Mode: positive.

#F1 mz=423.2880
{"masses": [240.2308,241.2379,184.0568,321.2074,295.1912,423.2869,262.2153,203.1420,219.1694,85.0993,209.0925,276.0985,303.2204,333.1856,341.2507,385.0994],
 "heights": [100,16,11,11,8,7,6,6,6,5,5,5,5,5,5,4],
 "label": ["C15H30NO+ loss of C5H13NO4S","","","C16H33O4S+ loss of C4H10N2O","C14H31O4S+ loss of C6H12N2O","C20H43N2O5S+ precursor","C17H28NO+ loss of C3H15NO4S","C14H19O+","C10H23N2O3+","","","","","","",""]}
[M+H]+ of C20H42N2O5S; a weak lead is CCCCCCCCCCCC(=O)NCCC[N+](C)(C)CC(O)CS(=O)(=O)[O-] or something close to it. (p = 0.66). Observed at 305 s.
Ranked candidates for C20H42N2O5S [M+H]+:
  0.66 CCCCCCCCCCCC(=O)NCCC[N+](C)(C)CC(O)CS(=O)(=O)[O-]
  0.34 not listed

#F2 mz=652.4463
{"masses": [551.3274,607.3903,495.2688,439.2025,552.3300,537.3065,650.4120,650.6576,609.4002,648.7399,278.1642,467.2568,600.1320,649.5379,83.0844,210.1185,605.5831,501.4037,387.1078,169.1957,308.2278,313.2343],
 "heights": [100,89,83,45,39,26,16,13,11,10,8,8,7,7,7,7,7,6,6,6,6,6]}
Low-mass fragments fit 83.0844 C6H11+. Observed at 708 s.

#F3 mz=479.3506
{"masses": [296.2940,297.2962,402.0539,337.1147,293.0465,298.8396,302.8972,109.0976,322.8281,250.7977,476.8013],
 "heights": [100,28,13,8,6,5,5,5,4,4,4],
 "label": ["C19H38NO+ loss of C5H13NO4S","","","","","","","","","",""]}
Ion formula probably C24H51N2O5S+. (p = 0.65). Observed at 386 s.
Ranked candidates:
  0.38 CCCCCCCCCCCCCCCC(=O)NCCC[N+](C)(C)CC(O)CS(=O)(=O)[O-] as [M+H]+
  0.04 CCCCCCCCCCCCCCCC(=O)NCCC[N+](C)(C)CCCOS(=O)(=O)O as [M]+
  0.58 not listed

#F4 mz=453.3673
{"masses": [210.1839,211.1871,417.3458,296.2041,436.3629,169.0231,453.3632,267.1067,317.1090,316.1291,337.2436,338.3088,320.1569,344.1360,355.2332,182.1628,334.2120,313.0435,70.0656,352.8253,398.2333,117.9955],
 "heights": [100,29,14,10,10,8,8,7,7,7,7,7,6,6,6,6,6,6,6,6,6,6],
 "label": ["C13H24NO+","","C26H45N2O2+ loss of 2 H2O","","","","C26H49N2O4+ precursor","","","","","","","","","","","","C4H8N+","","",""]}
Ion formula probably C26H49N2O4+. (p = 0.53). Observed at 340 s.

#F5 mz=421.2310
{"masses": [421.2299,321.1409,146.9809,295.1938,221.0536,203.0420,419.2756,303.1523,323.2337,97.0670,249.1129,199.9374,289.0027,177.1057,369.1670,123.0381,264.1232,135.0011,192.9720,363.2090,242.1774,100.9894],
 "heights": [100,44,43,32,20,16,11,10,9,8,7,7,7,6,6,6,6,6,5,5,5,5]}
Tri(butoxyethyl)phosphate, CCCCOCCOP(=O)(OCCOCCCC)OCCOCCCC or a close isomer (C18H39O7P, [M+Na]+). Observed at 419 s.

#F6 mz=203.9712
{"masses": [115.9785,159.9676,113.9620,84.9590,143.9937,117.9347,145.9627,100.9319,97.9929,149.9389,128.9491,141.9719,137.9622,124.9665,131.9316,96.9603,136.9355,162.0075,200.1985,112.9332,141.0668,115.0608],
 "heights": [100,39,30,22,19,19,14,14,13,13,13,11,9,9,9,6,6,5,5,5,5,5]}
Reads as inorganic or metal-containing ion. (p = 0.65). Observed at 817 s.

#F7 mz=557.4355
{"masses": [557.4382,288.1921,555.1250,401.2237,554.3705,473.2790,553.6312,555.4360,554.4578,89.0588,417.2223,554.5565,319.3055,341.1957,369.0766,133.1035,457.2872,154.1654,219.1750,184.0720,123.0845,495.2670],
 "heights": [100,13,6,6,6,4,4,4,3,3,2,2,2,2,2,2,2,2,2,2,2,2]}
Low-mass fragments fit 89.0588 C4H9O2+. Commonly read as 89.0588 (polyethylene glycol unit), though other structures fit. Observed at 622 s.

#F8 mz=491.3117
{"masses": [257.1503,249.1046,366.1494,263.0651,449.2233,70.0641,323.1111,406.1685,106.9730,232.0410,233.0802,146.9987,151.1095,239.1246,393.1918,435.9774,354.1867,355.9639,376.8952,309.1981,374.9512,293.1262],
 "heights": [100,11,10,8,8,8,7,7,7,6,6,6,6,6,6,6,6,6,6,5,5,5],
 "label": ["C15H22NaO2+","","","","","","","","C3NaO3+","","C13H13O4+","","","C11H20NaO4+","","","","","","","",""]}
Ion formula probably C30H44NaO4+. (p = 0.79). Observed at 408 s.

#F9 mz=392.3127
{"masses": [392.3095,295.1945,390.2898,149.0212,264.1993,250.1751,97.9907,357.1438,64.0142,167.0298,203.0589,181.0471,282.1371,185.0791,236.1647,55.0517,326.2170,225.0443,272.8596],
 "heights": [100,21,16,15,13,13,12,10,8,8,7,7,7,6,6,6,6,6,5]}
Ion formula C22H43NNaO3+; adduct and structure open. This ion alone may not settle the call. Observed at 425 s.

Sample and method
MS platform: impact
Sample: time: 72 h; medium: SCFM1; run type: medium control
Data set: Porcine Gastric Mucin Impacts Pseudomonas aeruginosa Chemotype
Tags: mucin, porcine gastric mucin, artificial sputum medium, ASM
